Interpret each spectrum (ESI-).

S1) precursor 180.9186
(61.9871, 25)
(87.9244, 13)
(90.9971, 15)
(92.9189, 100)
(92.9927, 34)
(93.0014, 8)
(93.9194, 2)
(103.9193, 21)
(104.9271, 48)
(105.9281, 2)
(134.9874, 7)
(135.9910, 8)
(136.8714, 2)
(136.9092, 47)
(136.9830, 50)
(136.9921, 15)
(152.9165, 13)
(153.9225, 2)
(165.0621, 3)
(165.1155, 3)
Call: Likely inorganic or metal-containing ion. The spectrum may be mixed. Retention time: 10 s. Energy setting: 30.

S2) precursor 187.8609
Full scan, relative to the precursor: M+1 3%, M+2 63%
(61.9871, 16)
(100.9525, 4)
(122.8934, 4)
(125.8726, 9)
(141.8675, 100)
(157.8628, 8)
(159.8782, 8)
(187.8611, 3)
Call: Likely inorganic or metal-containing ion. Retention time: 12 s. Energy setting: 30.

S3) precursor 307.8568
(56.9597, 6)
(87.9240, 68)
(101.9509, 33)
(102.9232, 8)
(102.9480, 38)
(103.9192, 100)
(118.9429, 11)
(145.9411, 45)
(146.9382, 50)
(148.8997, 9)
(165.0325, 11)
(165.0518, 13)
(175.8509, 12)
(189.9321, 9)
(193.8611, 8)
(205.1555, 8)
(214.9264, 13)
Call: Likely inorganic or metal-containing ion. Retention time: 12 s. Energy setting: 30.

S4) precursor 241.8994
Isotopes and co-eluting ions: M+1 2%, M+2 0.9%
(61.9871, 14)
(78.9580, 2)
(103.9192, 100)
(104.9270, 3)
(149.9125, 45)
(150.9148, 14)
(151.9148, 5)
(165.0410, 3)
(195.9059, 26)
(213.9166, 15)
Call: Likely inorganic or metal-containing ion. Retention time: 11 s. Energy setting: 30.

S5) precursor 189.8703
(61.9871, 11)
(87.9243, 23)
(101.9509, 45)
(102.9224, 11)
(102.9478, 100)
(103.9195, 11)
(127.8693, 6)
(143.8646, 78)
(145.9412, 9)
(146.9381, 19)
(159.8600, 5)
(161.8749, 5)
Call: Likely inorganic or metal-containing ion. The spectrum may be mixed. Retention time: 10 s. Energy setting: 30.

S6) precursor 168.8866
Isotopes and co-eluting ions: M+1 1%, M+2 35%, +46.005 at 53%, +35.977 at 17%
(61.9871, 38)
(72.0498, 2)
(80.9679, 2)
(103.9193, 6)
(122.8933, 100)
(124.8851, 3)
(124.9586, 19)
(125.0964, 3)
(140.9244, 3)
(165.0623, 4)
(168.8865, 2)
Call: Likely inorganic or metal-containing ion. Retention time: 8 s. Energy setting: 30.

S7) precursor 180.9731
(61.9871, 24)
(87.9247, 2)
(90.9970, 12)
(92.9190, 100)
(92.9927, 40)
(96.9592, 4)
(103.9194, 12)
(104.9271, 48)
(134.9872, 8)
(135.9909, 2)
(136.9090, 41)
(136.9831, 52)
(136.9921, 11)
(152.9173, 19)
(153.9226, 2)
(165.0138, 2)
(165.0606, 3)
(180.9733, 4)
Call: Likely inorganic or metal-containing ion. The spectrum may be mixed. Retention time: 9 s. Energy setting: 30.

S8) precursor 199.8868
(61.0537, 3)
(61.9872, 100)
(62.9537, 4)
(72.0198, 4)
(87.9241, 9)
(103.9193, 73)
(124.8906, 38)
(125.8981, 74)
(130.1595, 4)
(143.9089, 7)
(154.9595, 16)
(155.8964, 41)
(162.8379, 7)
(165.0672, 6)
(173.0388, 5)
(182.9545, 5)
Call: Likely inorganic or metal-containing ion. The spectrum may be mixed. Retention time: 7 s. Energy setting: 30.

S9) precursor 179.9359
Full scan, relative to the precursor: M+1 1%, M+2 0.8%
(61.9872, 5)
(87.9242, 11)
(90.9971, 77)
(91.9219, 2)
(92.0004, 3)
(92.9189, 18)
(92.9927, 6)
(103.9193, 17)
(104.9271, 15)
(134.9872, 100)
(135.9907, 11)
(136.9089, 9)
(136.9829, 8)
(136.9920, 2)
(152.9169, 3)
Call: Likely inorganic or metal-containing ion. Retention time: 6 s. Energy setting: 30.

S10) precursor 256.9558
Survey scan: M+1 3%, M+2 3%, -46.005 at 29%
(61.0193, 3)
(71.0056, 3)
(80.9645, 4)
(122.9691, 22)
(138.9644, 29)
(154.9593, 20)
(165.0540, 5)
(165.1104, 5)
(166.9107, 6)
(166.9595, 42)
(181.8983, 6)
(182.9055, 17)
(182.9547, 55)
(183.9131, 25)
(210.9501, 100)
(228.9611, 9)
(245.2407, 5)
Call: Likely inorganic or metal-containing ion. Retention time: 6 s. Energy setting: 30.

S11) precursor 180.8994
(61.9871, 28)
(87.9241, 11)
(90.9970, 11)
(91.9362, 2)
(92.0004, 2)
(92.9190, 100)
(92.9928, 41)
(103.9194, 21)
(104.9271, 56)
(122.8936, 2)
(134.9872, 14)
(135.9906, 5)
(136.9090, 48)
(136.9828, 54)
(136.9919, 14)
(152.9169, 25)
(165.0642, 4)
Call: Likely inorganic or metal-containing ion. The spectrum may be mixed. Retention time: 7 s. Energy setting: 30.

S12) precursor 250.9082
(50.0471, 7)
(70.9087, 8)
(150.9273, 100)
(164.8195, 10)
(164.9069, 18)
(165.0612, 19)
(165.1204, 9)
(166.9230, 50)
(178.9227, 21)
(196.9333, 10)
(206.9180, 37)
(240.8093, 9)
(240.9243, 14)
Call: Likely inorganic or metal-containing ion. Retention time: 7 s. Energy setting: 30.

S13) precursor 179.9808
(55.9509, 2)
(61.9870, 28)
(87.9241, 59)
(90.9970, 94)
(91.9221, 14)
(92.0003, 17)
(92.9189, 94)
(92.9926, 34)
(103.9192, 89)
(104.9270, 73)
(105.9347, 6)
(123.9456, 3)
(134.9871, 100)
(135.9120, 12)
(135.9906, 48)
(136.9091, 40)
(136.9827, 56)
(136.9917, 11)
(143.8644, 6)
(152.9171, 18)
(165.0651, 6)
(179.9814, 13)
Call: Likely inorganic or metal-containing ion. The spectrum may be mixed. Retention time: 8 s. Energy setting: 30.

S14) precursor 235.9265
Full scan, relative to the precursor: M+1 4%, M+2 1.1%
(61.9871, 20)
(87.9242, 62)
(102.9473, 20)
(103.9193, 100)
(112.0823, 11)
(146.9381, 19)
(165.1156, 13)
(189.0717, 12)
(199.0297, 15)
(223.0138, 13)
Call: Likely inorganic or metal-containing ion. Retention time: 7 s. Energy setting: 30.

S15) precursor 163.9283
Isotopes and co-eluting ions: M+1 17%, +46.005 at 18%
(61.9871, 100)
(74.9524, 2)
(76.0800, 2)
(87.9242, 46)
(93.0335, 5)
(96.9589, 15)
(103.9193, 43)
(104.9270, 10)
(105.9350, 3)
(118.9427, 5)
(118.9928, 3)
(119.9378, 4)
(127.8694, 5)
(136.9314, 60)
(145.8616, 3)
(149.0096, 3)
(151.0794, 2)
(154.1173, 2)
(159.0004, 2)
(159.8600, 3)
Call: Likely inorganic or metal-containing ion. Retention time: 9 s. Energy setting: 30.

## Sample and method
MS platform: Thermo Q Exactive Orbitrap
Run details: method: negative mode, reversed phase; run type: pooled QC; chromatography: Reversed phase; Acquity UPLC HSS T3 (150 x 2.1mm,1.8um); material: Cultured cells
Data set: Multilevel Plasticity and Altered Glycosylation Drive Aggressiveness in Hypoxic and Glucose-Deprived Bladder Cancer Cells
